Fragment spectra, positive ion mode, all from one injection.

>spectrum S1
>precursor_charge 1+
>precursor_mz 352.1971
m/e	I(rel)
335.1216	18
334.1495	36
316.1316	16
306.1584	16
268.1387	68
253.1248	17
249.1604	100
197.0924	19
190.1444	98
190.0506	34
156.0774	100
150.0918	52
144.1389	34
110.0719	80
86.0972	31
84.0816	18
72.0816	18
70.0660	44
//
Tentative composition C15H30NO8+. This ion alone may not settle the call. RT 315 s.

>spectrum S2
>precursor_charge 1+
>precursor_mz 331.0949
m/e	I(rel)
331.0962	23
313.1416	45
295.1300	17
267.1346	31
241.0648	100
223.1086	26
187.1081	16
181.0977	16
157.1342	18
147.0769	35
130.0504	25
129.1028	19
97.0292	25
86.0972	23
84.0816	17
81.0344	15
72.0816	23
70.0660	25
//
By mass alone: 157.1342 C8H17N2O+, 147.0769 C5H11N2O3+, 130.0504 C5H8NO3+, 129.1028 C6H13N2O+, 97.0292 C5H5O2+, 86.0972 C5H12N+, 84.0816 C5H10N+, 81.0344 C5H5O+, 72.0816 C4H10N+, 70.0660 C4H8N+. Possible markers: 86.0972 (leucine or isoleucine immonium), 84.0816 (lysine or pipecolate immonium), 70.0660 (proline immonium). RT 315 s.

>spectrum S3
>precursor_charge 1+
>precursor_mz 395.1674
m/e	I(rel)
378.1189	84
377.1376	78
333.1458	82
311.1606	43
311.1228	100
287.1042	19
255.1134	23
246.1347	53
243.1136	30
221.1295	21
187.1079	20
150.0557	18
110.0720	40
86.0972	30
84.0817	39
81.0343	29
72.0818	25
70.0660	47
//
By mass alone: 110.0720 C5H8N3+, 86.0972 C5H12N+, 84.0817 C5H10N+, 81.0343 C5H5O+, 70.0660 C4H8N+. Possible markers: 110.0720 (histidine immonium), 86.0972 (leucine or isoleucine immonium), 84.0817 (lysine or pipecolate immonium). RT 315 s.

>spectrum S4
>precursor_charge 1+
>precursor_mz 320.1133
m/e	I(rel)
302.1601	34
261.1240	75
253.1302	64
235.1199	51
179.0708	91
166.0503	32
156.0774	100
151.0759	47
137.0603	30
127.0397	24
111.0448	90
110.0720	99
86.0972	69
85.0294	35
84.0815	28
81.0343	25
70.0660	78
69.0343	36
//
By mass alone: 156.0774 C6H10N3O2+, 127.0397 C6H7O3+, 111.0448 C6H7O2+, 110.0720 C5H8N3+, 86.0972 C5H12N+, 85.0294 C4H5O2+, 84.0815 C5H10N+, 81.0343 C5H5O+, 70.0660 C4H8N+, 69.0343 C4H5O+. Possible markers: 110.0720 (histidine immonium), 86.0972 (leucine or isoleucine immonium), 84.0815 (lysine or pipecolate immonium). RT 315 s.

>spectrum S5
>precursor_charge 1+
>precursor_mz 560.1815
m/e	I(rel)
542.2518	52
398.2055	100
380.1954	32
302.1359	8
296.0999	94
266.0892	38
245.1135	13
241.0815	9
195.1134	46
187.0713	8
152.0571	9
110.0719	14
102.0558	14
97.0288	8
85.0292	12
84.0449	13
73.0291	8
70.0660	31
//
By mass alone: 110.0719 C5H8N3+, 102.0558 C4H8NO2+, 97.0288 C5H5O2+, 85.0292 C4H5O2+, 84.0449 C4H6NO+, 73.0291 C3H5O2+, 70.0660 C4H8N+. Possible markers: 70.0660 (proline immonium). RT 315 s.

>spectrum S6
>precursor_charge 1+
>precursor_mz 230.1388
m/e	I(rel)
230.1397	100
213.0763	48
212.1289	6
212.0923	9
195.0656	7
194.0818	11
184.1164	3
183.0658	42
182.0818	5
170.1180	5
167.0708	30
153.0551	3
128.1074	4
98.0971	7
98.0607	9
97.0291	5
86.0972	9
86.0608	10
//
Composition C11H20NO4+; not identified further. This scan alone may not settle the call. RT 316 s.

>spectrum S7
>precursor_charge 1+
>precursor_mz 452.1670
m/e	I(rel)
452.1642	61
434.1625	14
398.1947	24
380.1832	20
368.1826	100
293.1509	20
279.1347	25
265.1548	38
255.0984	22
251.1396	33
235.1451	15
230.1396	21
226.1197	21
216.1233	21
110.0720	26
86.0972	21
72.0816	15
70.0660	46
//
By mass alone: 110.0720 C5H8N3+, 86.0972 C5H12N+, 72.0816 C4H10N+, 70.0660 C4H8N+. Possible markers: 110.0720 (histidine immonium), 86.0972 (leucine or isoleucine immonium), 70.0660 (proline immonium). RT 315 s.

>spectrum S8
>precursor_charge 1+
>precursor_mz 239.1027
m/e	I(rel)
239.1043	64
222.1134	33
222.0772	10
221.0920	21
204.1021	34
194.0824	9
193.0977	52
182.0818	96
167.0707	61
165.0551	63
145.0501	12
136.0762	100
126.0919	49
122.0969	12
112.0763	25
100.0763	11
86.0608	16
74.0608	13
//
[M+H]+ of C11H14N2O4; probably Gly-Tyr, NCC(=O)NC(Cc1ccc(O)cc1)C(=O)O or a near isomer. Class: Carboxylic acids and derivatives. (p = 0.78). RT 316 s.
Peak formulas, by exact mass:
  74.0608 C3H8NO+
  86.0608 C4H8NO+
  100.0763 C5H10NO+
  112.0763 C6H10NO+
  122.0969 C8H12N+
  126.0919 C7H12NO+
  136.0762 C8H10NO+
  145.0501 C6H9O4+ (C5H6N2 lost)
  165.0551 C9H9O3+ (C2H6N2O lost)
  167.0707 C9H11O3+ (C2H4N2O lost)
  182.0818 C9H12NO3+ (C2H3NO lost)
  193.0977 C10H13N2O2+ (CH2O2 lost)
  194.0824 C10H12NO3+ (CH3NO lost)
  222.0772 C11H12NO4+ (NH3 lost)
  239.1043 C11H15N2O4+ (precursor)
Ranked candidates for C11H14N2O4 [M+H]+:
  Gly-Tyr, NCC(=O)NC(Cc1ccc(O)cc1)C(=O)O, p=0.78
  other, p=0.22

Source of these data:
Source given for the study: cereal vinegar sediment (food)
Acquired on: Q Exactive HF-X
Method: positive mode, HSS T3, Q Exactive HF-X
Material: cereal vinegar sediment
Extract: 80% methanol
Title: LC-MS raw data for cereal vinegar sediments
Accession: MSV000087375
